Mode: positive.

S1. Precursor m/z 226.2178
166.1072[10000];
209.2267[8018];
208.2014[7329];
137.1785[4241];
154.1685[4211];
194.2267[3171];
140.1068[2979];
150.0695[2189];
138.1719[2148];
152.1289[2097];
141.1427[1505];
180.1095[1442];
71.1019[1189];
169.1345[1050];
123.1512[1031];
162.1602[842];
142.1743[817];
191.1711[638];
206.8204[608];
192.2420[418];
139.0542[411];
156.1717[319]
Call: Best ion formula, uncertain: C14H28NO+. This scan alone may not settle the call. Some main peaks are unassigned, so the spectrum may be mixed. Retention 33.1 min.

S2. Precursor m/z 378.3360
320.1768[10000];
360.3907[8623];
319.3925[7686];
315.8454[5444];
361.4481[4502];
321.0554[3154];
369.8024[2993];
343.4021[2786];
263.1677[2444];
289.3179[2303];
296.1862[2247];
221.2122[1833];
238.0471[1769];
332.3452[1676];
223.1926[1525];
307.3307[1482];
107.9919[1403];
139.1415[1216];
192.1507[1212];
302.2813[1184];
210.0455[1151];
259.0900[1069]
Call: Ion formula C22H45NNaO2+; adduct and structure open. Another ion of the same compound would help confirm this. Some main peaks are unassigned, so the spectrum may be mixed. Retention 33.1 min.

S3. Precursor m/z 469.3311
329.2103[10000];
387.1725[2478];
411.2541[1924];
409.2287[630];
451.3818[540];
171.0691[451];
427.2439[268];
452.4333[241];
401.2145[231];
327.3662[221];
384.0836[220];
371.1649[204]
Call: Best ion formula, uncertain: C28H46NaO4+. This scan alone may not settle the call. Retention 33.1 min.
Peak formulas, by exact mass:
329.2103 = C19H30NaO3+

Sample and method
Sample origin: Homo sapiens
Acquired on: LTQ Orbitrap Velos
Time: 48 h
Strain: HEK293T
Material: cells
Project: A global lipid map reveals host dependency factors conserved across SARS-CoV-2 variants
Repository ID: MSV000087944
